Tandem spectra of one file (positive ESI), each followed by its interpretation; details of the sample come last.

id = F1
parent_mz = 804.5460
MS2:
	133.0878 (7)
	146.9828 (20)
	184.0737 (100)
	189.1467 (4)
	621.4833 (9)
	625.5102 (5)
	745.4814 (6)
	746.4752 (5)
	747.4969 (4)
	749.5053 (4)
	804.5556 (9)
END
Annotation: Probably PC 38:7, C46H78NO8P, as [M+H]+. (p = 0.89). Elutes at 527 s.
Fragment ions: 745.4814: C43H70O8P+ (C3H9N lost); 746.4752: C42H69NO8P+ (C4H10 lost); 747.4969: C43H72O8P+ (C3H7N lost); 804.5556: C46H79NO8P+ precursor

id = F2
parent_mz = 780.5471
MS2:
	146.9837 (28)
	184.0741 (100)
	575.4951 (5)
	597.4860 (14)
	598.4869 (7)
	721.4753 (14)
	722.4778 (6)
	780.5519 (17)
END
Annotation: Ion formula probably C42H80NNaO8P+. Likely class: Glycerophospholipids. (p = 0.62). Elutes at 525 s.
Fragment ions: 146.9837: C4H4O4P+; 721.4753: C39H71NaO8P+ (C3H9N lost); 780.5519: C42H80NNaO8P+ precursor

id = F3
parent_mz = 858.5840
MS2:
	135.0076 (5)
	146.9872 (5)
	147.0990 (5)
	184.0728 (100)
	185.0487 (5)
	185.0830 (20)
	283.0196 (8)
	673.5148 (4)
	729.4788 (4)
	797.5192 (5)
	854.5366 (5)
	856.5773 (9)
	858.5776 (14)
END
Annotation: Ion formula probably C46H85NO11P+. (p = 0.58). Elutes at 527 s.
Fragment ions: 185.0830: C12H11NO+•; 673.5148: C38H74O7P+; 858.5776: C46H85NO11P+ precursor

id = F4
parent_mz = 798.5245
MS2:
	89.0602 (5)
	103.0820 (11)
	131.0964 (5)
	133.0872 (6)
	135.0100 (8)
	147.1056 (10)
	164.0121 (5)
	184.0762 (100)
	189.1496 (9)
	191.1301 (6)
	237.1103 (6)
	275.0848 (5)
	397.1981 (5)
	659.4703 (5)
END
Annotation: Ion formula probably C43H77NO10P+. Likely class: Glycerophospholipids. (p = 0.78). Elutes at 521 s.
Fragment ions: 147.1056: C10H13N+•; 189.1496: C10H21O3+

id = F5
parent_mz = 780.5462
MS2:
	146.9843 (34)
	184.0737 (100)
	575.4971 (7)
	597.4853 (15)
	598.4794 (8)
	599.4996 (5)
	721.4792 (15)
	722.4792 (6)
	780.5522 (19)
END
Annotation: Ion formula probably C42H80NNaO8P+. Likely class: Glycerophospholipids. (p = 0.62). Elutes at 526 s.
Fragment ions: 146.9843: C4H4O4P+; 721.4792: C39H71NaO8P+ (C3H9N lost); 722.4792: C38H70NNaO8P+ (C4H10 lost)

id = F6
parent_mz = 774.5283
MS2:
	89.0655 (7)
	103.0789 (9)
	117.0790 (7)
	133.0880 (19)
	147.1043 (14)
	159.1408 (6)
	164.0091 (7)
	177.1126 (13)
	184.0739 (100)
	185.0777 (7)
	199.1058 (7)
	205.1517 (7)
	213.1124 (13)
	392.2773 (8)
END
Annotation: A weak lead: PS 35:2, C41H76NO10P, [M+H]+. A better scan would help confirm this. (p = 0.61). Elutes at 531 s.
Fragment ions: 147.1043: C10H13N+•; 213.1124: C11H17O4+

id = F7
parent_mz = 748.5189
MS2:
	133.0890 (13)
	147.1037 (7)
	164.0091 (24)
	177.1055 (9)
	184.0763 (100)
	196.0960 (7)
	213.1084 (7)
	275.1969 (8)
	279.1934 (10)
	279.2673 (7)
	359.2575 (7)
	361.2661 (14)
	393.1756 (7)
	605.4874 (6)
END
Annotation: Ion formula probably C43H75NO7P+. A better scan would help confirm this. (p = 0.67). Elutes at 538 s.
Fragment ions: 133.0890: C9H11N+•; 196.0960: C10H14NO3+; 279.2673: C19H35O+; 359.2575: C23H35O3+

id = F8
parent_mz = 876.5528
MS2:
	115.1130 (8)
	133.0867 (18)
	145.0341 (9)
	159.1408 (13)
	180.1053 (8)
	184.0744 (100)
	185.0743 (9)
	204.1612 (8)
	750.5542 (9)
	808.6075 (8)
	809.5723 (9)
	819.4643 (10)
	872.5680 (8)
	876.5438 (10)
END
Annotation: Ion formula probably C50H80NNaO8P+. Another ion of the same compound would help confirm this. (p = 0.56). Elutes at 535 s.
Fragment ions: 115.1130: C7H15O+; 204.1612: C10H22NO3+; 876.5438: C50H80NNaO8P+ precursor

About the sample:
Species: Mus musculus
MS platform: maXis 4G
Sample: extract: methanol-water (7:3); treatment: PLT bile acid gavage; material: blood
Project: Bile acids gavage experiment
Keywords: bile acids, mice
Accession: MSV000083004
